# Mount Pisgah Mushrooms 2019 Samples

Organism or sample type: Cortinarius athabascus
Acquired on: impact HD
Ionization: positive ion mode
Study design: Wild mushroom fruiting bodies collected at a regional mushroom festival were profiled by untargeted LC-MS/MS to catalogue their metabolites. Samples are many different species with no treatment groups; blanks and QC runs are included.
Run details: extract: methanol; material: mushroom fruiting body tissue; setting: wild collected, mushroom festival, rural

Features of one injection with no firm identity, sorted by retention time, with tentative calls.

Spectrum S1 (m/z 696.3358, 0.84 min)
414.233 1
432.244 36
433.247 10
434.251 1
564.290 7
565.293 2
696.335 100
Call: Precursor loses C5H8O4 to 564.290. Ranked ion formulas (unconfirmed): C36H51NNaO11+ (100% of fragment height).

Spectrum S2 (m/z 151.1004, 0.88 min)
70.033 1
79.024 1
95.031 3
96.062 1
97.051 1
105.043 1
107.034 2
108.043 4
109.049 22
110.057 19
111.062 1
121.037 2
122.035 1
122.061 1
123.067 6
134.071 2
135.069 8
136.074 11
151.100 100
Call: Low-mass fragments fit 122.061 C7H8NO+.

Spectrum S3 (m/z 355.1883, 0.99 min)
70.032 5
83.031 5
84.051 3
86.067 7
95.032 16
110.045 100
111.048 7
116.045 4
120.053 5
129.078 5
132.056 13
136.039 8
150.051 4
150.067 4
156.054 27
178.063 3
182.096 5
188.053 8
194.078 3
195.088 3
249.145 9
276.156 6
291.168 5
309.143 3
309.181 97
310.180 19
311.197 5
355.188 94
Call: Precursor loses CH2O2 to 309.181. Ranked ion formulas (unconfirmed): C17H27N2O6+ (61% of fragment height).

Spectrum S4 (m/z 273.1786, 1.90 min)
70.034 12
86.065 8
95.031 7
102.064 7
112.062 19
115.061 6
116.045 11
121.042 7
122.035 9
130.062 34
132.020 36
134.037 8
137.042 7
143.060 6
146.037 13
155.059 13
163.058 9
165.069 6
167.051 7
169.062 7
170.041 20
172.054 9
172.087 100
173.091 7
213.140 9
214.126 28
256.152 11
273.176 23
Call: Precursor loses NH3 to 256.152.

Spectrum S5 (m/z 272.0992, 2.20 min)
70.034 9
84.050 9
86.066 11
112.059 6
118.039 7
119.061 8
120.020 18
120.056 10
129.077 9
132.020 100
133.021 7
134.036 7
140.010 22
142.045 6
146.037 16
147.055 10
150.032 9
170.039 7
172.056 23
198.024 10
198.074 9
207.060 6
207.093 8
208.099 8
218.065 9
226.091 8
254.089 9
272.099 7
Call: Not annotated.

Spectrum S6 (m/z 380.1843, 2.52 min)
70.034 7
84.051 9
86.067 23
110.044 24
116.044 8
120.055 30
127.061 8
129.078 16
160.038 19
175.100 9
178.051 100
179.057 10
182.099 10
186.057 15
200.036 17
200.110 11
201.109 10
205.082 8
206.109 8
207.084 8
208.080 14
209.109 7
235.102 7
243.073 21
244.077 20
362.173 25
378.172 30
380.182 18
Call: Precursor loses H2O to 362.173.

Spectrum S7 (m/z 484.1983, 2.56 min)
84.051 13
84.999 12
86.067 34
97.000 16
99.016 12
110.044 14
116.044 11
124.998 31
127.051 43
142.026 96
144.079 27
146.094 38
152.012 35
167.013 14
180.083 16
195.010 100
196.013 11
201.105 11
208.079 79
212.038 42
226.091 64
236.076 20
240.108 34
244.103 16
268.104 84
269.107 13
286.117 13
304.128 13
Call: No confident match or formula.

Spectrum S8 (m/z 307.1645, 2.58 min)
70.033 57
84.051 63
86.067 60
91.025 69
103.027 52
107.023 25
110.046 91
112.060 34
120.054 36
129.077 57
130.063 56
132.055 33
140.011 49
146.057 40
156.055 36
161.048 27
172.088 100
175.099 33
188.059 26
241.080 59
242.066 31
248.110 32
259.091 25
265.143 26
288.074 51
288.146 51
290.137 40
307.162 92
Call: Precursor loses NH3 to 290.137. Low-mass fragments fit 156.055 C9H6N3+, 132.055 C7H6N3+.

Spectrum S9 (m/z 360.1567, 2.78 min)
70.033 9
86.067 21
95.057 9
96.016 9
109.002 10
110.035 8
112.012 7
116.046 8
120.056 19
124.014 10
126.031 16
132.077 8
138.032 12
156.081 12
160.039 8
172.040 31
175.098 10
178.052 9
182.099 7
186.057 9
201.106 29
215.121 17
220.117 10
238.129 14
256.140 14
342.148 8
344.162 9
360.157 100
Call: Low-mass fragments fit 156.081 C11H10N+, 120.056 C6H6N3+, 110.035 C4H4N3O+.

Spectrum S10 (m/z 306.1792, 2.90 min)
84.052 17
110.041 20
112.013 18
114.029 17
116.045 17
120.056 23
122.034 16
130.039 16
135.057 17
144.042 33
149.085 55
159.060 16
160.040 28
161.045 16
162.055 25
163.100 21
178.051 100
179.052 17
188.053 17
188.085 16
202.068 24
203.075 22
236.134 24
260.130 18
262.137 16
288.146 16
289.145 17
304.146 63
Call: Unassigned.

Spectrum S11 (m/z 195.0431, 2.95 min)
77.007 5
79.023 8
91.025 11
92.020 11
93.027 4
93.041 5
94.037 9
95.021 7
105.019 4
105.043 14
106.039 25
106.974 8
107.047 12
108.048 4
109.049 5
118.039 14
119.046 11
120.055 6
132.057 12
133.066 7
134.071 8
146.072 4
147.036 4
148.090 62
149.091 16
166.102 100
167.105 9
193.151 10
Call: Low-mass fragments fit 120.055 C6H6N3+, 118.039 C6H4N3+.

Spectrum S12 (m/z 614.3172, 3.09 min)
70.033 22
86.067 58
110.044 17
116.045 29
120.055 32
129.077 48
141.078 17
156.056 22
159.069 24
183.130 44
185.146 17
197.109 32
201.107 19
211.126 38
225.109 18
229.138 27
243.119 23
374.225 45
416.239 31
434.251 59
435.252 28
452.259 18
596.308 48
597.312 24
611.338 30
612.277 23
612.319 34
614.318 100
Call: Precursor loses C6H12O6 to 434.251. Low-mass fragments fit 120.055 C6H6N3+.

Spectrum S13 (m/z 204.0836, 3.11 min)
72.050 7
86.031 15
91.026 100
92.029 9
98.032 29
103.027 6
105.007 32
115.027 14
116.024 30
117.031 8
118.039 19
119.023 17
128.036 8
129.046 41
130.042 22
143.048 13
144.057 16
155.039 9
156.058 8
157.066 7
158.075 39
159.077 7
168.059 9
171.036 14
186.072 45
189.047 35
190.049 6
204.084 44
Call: Precursor loses H2O to 186.072.

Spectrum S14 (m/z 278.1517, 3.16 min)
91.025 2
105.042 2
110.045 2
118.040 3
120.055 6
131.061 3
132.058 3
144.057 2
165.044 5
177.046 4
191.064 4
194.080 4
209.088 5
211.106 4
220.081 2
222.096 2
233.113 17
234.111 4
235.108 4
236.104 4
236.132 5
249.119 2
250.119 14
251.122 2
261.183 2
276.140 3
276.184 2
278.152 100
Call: Precursor loses C2H4 to 250.119, C3H6 to 236.104. Low-mass fragments fit 120.055 C6H6N3+.

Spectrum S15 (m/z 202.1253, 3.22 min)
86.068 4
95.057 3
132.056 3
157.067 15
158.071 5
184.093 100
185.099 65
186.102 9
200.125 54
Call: Precursor loses NH3 to 185.099, C2H7N to 157.067.

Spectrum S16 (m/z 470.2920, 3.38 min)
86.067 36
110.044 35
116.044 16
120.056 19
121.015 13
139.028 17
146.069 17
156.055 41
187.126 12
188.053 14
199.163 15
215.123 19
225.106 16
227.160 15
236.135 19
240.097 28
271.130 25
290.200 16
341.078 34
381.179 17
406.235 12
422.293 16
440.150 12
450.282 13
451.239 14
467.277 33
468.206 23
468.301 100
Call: Low-mass fragments fit 156.055 C9H6N3+, 120.056 C6H6N3+.

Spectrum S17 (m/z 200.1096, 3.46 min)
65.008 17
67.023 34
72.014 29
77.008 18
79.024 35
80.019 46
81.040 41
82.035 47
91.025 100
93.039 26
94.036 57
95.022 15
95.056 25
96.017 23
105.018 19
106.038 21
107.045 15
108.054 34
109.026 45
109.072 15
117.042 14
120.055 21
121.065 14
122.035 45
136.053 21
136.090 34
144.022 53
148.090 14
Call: Not annotated.

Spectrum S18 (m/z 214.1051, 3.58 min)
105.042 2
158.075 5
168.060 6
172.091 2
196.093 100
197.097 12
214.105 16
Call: Precursor loses H2O to 196.093. Ranked ion formulas (unconfirmed): C8H17NNaO4+ (40% of fragment height).

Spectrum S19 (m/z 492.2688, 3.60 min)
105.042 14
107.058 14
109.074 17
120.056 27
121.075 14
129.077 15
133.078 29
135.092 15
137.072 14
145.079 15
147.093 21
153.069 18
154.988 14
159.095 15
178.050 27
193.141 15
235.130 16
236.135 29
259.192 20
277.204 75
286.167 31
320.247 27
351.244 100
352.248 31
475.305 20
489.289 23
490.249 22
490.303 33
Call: Low-mass fragments fit 135.092 C8H11N2+.
